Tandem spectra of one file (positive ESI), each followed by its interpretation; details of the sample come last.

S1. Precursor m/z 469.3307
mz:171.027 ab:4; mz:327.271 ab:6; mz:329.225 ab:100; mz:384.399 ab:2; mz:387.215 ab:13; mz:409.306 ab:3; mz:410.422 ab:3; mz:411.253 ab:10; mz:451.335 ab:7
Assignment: Tentative composition C28H46NaO4+. This scan alone may not settle the call. RT = 1986 s

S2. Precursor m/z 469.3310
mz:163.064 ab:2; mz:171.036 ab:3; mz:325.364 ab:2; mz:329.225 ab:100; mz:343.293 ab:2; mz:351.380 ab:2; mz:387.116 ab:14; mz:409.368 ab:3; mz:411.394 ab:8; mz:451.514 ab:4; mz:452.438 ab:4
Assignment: Tentative composition C28H46NaO4+. This scan alone may not settle the call. RT = 2015 s

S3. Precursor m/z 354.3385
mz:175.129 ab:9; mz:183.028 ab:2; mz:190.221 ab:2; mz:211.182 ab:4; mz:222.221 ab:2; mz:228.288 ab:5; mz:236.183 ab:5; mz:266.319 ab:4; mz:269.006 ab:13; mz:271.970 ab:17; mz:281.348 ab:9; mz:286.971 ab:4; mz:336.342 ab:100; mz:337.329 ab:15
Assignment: Tentative composition C22H44NO2+. This scan alone may not settle the call. Much of the strong signal is not assigned to this ion. RT = 1977 s

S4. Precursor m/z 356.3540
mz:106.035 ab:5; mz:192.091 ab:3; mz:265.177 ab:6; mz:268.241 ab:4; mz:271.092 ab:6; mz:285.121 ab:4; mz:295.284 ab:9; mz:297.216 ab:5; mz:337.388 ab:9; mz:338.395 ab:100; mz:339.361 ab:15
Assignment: Tentative composition C22H46NO2+. Much of the strong signal is not assigned to this ion. RT = 2000 s

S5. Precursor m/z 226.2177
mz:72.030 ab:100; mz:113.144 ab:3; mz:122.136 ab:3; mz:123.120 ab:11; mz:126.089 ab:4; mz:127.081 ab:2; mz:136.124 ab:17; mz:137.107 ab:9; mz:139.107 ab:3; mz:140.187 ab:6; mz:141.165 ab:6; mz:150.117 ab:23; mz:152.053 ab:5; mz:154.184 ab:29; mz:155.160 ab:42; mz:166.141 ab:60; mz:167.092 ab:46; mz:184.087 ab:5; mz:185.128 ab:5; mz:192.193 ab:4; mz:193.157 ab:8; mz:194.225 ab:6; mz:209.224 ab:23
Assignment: Tentative composition C14H28NO+. This scan alone may not settle the call. Much of the strong signal is not assigned to this ion. RT = 2022 s

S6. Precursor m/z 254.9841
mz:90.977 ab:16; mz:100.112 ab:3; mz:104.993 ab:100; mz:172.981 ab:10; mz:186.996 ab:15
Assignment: Reads as salt cluster ion (C5H7O6Na4+). RT = 1996 s

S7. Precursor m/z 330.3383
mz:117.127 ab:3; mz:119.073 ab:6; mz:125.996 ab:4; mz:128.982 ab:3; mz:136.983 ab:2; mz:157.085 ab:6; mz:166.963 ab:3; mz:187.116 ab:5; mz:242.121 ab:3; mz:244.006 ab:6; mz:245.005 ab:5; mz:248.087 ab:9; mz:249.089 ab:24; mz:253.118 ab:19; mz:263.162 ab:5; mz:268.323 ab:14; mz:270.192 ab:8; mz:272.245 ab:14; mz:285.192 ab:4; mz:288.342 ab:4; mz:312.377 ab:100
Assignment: Tentative composition C20H44NO2+. Much of the strong signal is not assigned to this ion. RT = 1995 s

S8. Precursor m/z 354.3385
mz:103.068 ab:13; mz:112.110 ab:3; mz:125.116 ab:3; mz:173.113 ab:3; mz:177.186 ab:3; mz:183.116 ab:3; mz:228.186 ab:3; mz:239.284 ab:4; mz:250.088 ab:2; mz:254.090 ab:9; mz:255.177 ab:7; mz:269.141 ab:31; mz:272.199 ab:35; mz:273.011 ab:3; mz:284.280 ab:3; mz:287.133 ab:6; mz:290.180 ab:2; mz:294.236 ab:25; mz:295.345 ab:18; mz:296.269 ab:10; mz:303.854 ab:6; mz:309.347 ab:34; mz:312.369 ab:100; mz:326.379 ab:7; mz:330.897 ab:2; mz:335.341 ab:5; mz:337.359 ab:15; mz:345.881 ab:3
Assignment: Tentative composition C22H44NO2+. This scan alone may not settle the call. Much of the strong signal is not assigned to this ion. RT = 1999 s

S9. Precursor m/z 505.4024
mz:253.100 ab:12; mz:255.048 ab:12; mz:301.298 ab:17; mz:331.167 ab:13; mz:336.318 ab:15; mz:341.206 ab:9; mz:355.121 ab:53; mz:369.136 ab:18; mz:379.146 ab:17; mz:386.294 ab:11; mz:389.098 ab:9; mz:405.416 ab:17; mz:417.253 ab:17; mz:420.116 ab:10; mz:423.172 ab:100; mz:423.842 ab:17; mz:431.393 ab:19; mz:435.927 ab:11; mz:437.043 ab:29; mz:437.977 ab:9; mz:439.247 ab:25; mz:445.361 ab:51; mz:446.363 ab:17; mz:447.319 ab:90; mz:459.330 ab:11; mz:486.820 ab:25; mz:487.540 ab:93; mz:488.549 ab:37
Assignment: Tentative composition C30H53N2O4+. This scan alone may not settle the call. Much of the strong signal is not assigned to this ion. RT = 2011 s

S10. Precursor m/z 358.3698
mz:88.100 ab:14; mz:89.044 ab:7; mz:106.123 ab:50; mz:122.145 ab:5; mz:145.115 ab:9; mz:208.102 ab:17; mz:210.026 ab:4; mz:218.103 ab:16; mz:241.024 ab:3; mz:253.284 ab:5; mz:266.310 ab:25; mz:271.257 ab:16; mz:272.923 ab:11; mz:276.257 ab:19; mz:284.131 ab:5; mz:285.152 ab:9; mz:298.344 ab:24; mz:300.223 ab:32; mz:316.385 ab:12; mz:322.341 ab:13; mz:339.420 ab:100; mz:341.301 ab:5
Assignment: Composition C22H48NO2+; not identified further. This scan alone may not settle the call. RT = 1971 s

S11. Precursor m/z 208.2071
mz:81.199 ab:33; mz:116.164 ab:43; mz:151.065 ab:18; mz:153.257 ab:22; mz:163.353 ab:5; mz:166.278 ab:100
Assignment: Tentative composition C14H26N+. This scan alone may not settle the call. Much of the strong signal is not assigned to this ion. RT = 1981 s

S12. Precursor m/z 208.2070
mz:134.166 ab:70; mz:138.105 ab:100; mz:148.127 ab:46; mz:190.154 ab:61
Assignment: Tentative composition C14H26N+. Much of the strong signal is not assigned to this ion. RT = 2001 s

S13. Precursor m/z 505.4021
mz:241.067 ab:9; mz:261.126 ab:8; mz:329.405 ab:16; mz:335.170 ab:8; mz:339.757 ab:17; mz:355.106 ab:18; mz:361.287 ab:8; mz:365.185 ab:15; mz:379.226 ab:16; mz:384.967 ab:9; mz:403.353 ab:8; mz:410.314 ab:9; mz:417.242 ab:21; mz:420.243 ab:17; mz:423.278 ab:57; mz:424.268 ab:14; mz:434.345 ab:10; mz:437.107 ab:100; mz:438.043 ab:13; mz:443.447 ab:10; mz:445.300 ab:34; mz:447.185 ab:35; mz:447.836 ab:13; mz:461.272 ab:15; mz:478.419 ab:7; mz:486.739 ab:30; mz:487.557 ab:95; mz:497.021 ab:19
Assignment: Tentative composition C30H53N2O4+. This scan alone may not settle the call. Much of the strong signal is not assigned to this ion. RT = 1960 s

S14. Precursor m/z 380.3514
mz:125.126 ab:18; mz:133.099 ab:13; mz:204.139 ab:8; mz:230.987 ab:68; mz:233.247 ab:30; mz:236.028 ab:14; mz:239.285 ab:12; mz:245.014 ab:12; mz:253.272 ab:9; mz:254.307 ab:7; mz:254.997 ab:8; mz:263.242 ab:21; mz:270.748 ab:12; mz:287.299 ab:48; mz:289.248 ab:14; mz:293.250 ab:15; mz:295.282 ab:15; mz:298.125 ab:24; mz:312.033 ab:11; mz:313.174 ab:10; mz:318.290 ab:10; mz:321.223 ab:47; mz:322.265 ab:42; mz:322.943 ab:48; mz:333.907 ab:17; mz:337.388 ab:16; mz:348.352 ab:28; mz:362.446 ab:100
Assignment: Composition C22H47NNaO2+; not identified further. Another ion of the same compound would help confirm this. Much of the strong signal is not assigned to this ion. RT = 1984 s

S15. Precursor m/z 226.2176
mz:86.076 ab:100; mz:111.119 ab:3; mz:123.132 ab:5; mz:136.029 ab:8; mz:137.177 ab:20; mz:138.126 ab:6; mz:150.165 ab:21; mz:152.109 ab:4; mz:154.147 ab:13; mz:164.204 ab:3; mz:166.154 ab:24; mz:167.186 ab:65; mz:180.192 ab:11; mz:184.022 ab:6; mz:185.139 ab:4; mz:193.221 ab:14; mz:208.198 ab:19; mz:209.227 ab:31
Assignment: Tentative composition C14H28NO+. This scan alone may not settle the call. Much of the strong signal is not assigned to this ion. RT = 1983 s

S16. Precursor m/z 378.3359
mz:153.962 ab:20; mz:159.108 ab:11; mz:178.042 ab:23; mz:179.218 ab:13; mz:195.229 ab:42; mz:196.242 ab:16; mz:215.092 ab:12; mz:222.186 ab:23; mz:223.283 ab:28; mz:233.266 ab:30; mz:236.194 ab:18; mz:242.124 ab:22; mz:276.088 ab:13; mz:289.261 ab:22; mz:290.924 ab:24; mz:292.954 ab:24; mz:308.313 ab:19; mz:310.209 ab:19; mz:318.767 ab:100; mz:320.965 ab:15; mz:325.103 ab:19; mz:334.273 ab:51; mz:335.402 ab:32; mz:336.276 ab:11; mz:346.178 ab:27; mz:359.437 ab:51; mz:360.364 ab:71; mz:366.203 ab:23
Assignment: Tentative composition C22H45NNaO2+. Another ion of the same compound would help confirm this. Much of the strong signal is not assigned to this ion. RT = 1968 s

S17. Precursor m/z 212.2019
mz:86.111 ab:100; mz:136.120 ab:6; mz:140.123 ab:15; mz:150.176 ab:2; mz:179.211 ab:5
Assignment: Tentative composition C13H26NO+. This scan alone may not settle the call. Much of the strong signal is not assigned to this ion. RT = 1969 s

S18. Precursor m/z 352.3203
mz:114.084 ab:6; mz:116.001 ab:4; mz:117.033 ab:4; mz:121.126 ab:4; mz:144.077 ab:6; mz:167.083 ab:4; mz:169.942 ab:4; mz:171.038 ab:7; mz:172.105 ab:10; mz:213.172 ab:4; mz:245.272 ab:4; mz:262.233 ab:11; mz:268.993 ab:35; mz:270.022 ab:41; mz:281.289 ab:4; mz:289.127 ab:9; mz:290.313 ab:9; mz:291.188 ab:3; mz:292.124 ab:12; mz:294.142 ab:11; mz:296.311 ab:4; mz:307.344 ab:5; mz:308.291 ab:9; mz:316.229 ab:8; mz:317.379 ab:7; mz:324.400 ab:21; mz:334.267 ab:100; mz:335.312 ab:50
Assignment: Tentative composition C20H43NNaO2+. Another ion of the same compound would help confirm this. Much of the strong signal is not assigned to this ion. RT = 1992 s

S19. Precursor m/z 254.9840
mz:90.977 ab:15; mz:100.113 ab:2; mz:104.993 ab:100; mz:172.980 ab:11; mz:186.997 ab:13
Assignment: Reads as salt cluster ion (C5H7O6Na4+). RT = 2018 s

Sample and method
Source: Homo sapiens
Mass spectrometer: LTQ Orbitrap Velos
Time: 48 h
Treatment: viral protein orf7a plasmid
Material: cells
Strain: HEK293T
Dataset: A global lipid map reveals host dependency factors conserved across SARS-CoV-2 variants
